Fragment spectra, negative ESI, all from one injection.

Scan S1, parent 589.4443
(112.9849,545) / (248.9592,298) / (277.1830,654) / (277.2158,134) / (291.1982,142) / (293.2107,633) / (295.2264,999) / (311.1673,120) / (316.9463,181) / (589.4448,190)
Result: Ion formula C36H61O6-; adduct and structure open. Another ion of the same compound would help confirm this. The spectrum may be mixed. Elutes at 1.8 min. Collision energy 35.

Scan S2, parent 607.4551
(277.1832,86) / (277.2160,59) <C18H29O2-> / (291.1986,103) / (293.2109,248) <C18H29O3-> / (295.2265,999) <C18H31O3-> / (297.1514,109) <C19H21O3-> / (297.2419,121) <C18H33O3-> / (311.1672,179) / (313.2369,114) <C18H33O4-> / (325.1827,57) <C21H25O3->
Result: Ion C36H63O7-, likely [M-H]- of C36H64O7; structure open. Elutes at 1.9 min. Collision energy 35.

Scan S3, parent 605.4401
(112.9850,172) / (248.9593,98) / (265.1461,80) <C15H21O4-> / (291.1983,855) <C18H27O3-> / (293.1777,318) / (293.2108,999) <C18H29O3-> / (295.2265,140) <C18H31O3-> / (311.1673,470) / (311.2213,145) <C18H31O4-> / (605.4400,288) <C36H61O7- (precursor)>
Result: Tentative composition C36H61O7-. Another ion of the same compound would help confirm this. Elutes at 1.9 min. Collision energy 35.

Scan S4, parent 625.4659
(277.2164,77) <C18H29O2-> / (291.1987,157) / (293.1776,102) / (293.2110,77) <C18H29O3-> / (295.2265,999) <C18H31O3-> / (311.1674,76) <C13H27O8-> / (313.2367,111) <C18H33O4-> / (315.1926,37) / (315.2527,137) <C18H35O4-> / (325.1828,76)
Result: Tentative composition C36H65O8-. Another ion of the same compound would help confirm this. Elutes at 1.9 min. Collision energy 35.

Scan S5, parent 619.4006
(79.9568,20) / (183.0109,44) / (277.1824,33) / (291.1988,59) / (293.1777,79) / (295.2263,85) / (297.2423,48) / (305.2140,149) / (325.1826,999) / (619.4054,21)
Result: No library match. Candidate ion formulas, none certain: C36H59O6S- (score 0.09, explains 82%). Elutes at 1.9 min. Collision energy 35.

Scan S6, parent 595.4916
(155.1071,33) / (279.2318,67) <C18H31O2-> / (280.2354,49) / (295.2265,207) <C18H31O3-> / (296.2297,182) / (297.2421,999) <C18H33O3-> / (298.2454,488) / (299.2575,241) <C18H35O3-> / (300.2611,199) / (325.1815,60)
Result: Tentative composition C36H67O6-. Elutes at 2.0 min. Collision energy 35.

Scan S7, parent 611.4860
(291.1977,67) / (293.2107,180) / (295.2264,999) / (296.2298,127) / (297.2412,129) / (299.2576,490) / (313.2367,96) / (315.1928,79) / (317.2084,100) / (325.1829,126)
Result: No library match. Formula: undetermined. Elutes at 2.0 min. Collision energy 35.

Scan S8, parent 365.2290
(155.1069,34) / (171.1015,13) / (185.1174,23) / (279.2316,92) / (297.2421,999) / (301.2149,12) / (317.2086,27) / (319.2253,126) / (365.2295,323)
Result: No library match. Formula: undetermined. Mass differences fit CH2O2 to 319.2253. Elutes at 2.0 min. Collision energy 35.

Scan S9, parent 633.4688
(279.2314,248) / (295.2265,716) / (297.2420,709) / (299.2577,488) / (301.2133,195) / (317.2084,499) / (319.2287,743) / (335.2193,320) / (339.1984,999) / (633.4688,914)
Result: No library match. Formula: undetermined. Elutes at 2.0 min. Collision energy 35.

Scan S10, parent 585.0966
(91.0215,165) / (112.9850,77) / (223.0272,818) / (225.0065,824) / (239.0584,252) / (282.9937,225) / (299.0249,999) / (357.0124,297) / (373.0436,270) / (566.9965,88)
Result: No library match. Candidate ion formulas, none certain: C24H25O15S- (score 0.11, explains 88%); C17H29O20S- (score 0.11, explains 88%); C22H25N4O11S2- (score 0.09, explains 91%). Elutes at 2.0 min. Collision energy 35.

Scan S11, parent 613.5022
(155.1432,35) / (183.1015,11) / (251.2365,31) / (291.1988,18) / (295.2264,999) <C18H31O3-> / (296.2299,20) / (297.2412,13) / (299.2576,705) <C18H35O3-> / (313.2371,90) <C18H33O4-> / (319.2288,16)
Result: Tentative composition C36H69O7-. Another ion of the same compound would help confirm this. Elutes at 2.0 min. Collision energy 35.

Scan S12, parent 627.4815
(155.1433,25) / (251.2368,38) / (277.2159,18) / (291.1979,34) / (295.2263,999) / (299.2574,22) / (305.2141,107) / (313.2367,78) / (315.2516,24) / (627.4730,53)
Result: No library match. Candidate ion formulas, none certain: C36H67O8- (score 0.79, explains 100%). Top candidate: [M-H]- of C36H68O8. Under C36H67O8-: fragment formulas: 313.2367 C18H33O4-, 305.2141 C19H29O3-, 295.2263 C18H31O3-. Elutes at 2.0 min. Collision energy 35.

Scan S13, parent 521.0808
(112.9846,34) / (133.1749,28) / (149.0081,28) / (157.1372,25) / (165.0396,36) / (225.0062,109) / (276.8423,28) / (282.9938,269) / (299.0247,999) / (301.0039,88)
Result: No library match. Formula: undetermined. Elutes at 2.0 min. Collision energy 35.

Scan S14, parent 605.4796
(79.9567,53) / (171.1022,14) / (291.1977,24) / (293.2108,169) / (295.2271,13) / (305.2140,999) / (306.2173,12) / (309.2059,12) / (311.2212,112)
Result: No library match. Candidate ion formulas, none certain: C37H65O6- (score 0.80, explains 91%). Under C37H65O6-: fragments: 311.2212 C18H31O4-, 305.2140 C19H29O3-, 293.2108 C18H29O3-. Elutes at 2.1 min. Collision energy 35.

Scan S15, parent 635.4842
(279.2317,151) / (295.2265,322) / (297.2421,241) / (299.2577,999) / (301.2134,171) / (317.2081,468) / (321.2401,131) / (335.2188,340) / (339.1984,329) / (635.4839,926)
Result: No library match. Candidate ion formulas, none certain: C38H67O7- (score 0.52, explains 93%); C33H67N2O9- (score 0.26, explains 97%). Top candidate: [M-H]- of C38H68O7. Under C38H67O7-: fragment formulas: 339.1984 C22H27O3-, 335.2188 C20H31O4-, 321.2401 C20H33O3-, 317.2081 C20H29O3-, 301.2134 C20H29O2-, 299.2577 C18H35O3-, 297.2421 C18H33O3-, 295.2265 C18H31O3-, 279.2317 C18H31O2-. Elutes at 2.1 min. Collision energy 35.

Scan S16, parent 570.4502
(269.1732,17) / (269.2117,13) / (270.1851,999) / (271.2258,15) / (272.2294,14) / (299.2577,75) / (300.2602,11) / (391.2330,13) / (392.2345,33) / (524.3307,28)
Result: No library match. Candidate ion formulas, none certain: C36H60NO4- (score 0.72, explains 70%). Top candidate: [M-H]- of C36H61NO4. Under C36H60NO4-: fragment formulas: 299.2577 C18H35O3-, 270.1851 C18H24NO-. Elutes at 2.1 min. Collision energy 35.

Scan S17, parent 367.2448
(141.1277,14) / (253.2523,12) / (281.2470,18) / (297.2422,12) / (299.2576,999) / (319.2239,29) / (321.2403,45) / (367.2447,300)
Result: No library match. Candidate ion formulas, none certain: C21H35O5- (score 0.74, explains 100%). Elutes at 2.1 min. Collision energy 35.

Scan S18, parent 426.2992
(91.0548,38) <C7H7-> / (147.0442,188) <C9H7O2-> / (164.0708,486) <C9H10NO2-> / (180.9601,28) / (295.2254,44) <C18H31O3- loss of C9H9N> / (358.2188,34) / (363.2878,33) / (380.3145,49) / (382.3078,30) <C26H40NO- loss of CO2> / (426.2993,999) <C27H40NO3- (precursor)>
Result: A weak lead: FA 18:2 amide of phenylalanine, C27H41NO3, [M-H]-. Elutes at 2.1 min. Collision energy 35.

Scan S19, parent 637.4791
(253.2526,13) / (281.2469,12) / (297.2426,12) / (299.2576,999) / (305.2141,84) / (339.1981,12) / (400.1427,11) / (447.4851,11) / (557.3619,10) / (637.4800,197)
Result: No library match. Candidate ion formulas, none certain: C34H70O8P- (score 0.73, explains 81%); C41H65O5- (score 0.11, explains 81%); C36H65N2O7- (score 0.10, explains 81%). Top candidate: [M-H]- of C34H71O8P. Under C34H70O8P-: fragment formulas: 305.2141 C19H29O3-, 299.2576 C18H35O3-. Elutes at 2.1 min. Collision energy 35.

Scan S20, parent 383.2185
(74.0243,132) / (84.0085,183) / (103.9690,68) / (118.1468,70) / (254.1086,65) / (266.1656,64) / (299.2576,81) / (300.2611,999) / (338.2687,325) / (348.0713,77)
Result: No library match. Formula: undetermined. Elutes at 2.2 min. Collision energy 35.

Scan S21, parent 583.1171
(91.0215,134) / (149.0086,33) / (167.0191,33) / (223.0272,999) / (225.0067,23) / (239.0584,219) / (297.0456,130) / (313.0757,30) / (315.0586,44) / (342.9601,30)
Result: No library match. Candidate ion formulas, none certain: C25H27O14S- (score 0.21, explains 85%). Elutes at 2.2 min. Collision energy 35.

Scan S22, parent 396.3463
(72.9401,36) / (104.9617,33) / (195.9335,37) / (298.2738,168) <C18H36NO2- loss of C6H10O> / (396.3465,999) <C24H46NO3- (precursor)>
Result: [M-H]- of C24H47NO3; a weak lead is 20-(butanoylamino)icosanoic acid, CCCC(=O)NCCCCCCCCCCCCCCCCCCCC(=O)O or something close to it. Likely class: Fatty Acyls. This scan alone may not settle the call. Elutes at 2.2 min. Collision energy 35.

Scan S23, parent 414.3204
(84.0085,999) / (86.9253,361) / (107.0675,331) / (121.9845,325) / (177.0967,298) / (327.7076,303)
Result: Tentative composition C23H44NO5-. Another ion of the same compound would help confirm this. Some main peaks are unassigned, so the spectrum may be mixed. Elutes at 2.2 min. Collision energy 35.

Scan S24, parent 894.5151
(147.9111,241) / (209.9707,231) <CH2F2NO9-> / (299.3578,238) / (325.1996,272) / (337.6584,270) / (438.1311,258) / (824.1694,266) / (876.5046,999) <C41H69F3N7O10- loss of H2O> / (884.5192,289) / (894.5200,365) <C41H71F3N7O11- (precursor)>
Result: Tentative composition C41H71F3N7O11-. Another ion of the same compound would help confirm this. Elutes at 2.2 min. Collision energy 35.

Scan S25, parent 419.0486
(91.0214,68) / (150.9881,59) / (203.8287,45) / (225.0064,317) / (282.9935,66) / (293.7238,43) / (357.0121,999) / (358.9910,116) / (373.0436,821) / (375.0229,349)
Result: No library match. Candidate ion formulas, none certain: C12H19O14S- (score 0.11, explains 87%); C16H19O9S2- (score 0.09, explains 87%). Mass differences fit CH2O2 to 373.0436. Elutes at 2.2 min. Collision energy 35.

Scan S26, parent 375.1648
(102.9562,330) / (147.8420,160) / (165.0388,151) <C5H9O6-> / (189.8881,181) / (295.2261,290) / (311.1495,378) <C16H23O6- loss of CH2O2 + H2O> / (329.1591,999) <C16H25O7- loss of CH2O2> / (357.2777,187) / (359.0111,259)
Result: Tentative composition C17H27O9-. This scan alone may not settle the call. The spectrum may be mixed. Elutes at 2.3 min. Collision energy 35.

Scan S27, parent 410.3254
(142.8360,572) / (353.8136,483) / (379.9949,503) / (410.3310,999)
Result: Tentative composition C24H44NO4-. Another ion of the same compound would help confirm this. Elutes at 2.3 min. Collision energy 35.

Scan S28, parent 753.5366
(243.8564,122) / (317.7591,123) / (368.2552,114) / (445.0125,147) / (450.3681,385) <C26H48N3O3-> / (466.9510,129) / (468.3784,324) / (498.3871,147) <C27H52N3O5-> / (707.5301,999) <C39H71N4O7- loss of CH2O2> / (748.6443,141)
Result: Tentative composition C40H73N4O9-. This scan alone may not settle the call. Elutes at 2.3 min. Collision energy 35.

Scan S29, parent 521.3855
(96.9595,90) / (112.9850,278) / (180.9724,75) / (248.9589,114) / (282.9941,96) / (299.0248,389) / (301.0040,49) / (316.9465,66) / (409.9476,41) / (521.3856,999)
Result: Tentative composition C31H53O6-. Another ion of the same compound would help confirm this. The spectrum may be mixed. Elutes at 2.3 min. Collision energy 35.

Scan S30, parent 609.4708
(171.1019,267) <C9H15O3-> / (211.1333,183) <C12H19O3-> / (293.2108,186) <C18H29O3-> / (294.2144,166) / (297.2419,856) <C18H33O3-> / (298.2454,775) / (298.2735,139) / (311.2213,999) <C18H31O4-> / (312.2246,882) / (564.4124,189)
Result: Tentative composition C36H65O7-. Elutes at 2.3 min. Collision energy 35.

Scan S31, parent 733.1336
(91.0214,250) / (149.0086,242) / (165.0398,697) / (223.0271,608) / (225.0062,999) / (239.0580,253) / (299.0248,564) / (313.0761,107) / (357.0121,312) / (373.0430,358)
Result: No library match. Candidate ion formulas, none certain: C29H33O20S- (score 0.14, explains 93%). Elutes at 2.4 min. Collision energy 35.

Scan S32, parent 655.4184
(172.0864,54) / (223.0272,88) / (255.2316,54) <C16H31O2-> / (277.1795,306) <C17H25O3-> / (299.0252,53) / (347.2216,123) <C21H31O4-> / (433.0100,57) / (437.2525,167) <C24H37O7-> / (563.7546,48) / (655.4211,999) <C39H59O8- (precursor)>
Result: Likely CC(C)(C)c1cc(CCC(=O)OCC(CO)(CO)COC(=O)CCc2cc(C(C)(C)C)c(O)c(C(C)(C)C)c2)cc(C(C)(C)C)c1O (C39H60O8, [M-H]-). Elutes at 2.5 min. Collision energy 35.
Ranked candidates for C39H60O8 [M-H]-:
CC(C)(C)c1cc(CCC(=O)OCC(CO)(CO)COC(=O)CCc2cc(C(C)(C)C)c(O)c(C(C)(C)C)c2)cc(C(C)(C)C)c1O (72%)
something else (28%)

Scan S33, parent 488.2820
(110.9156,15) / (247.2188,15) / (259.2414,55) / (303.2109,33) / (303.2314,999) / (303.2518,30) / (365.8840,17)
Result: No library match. Candidate ion formulas, none certain: C31H38NO4- (score 0.46, explains 81%). Elutes at 2.5 min. Collision energy 35.

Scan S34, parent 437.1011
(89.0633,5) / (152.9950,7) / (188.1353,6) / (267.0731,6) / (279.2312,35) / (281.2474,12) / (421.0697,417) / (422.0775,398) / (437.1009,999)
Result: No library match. Candidate ion formulas, none certain: C19H21N2O8S- (score 0.21, explains 80%). Elutes at 2.5 min. Collision energy 35.

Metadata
MS platform: Obitrap ID-X Tribrid
Sample: method: HILIC, negative ESI, metabolomics; run type: pooled QC; material: Bone
Study: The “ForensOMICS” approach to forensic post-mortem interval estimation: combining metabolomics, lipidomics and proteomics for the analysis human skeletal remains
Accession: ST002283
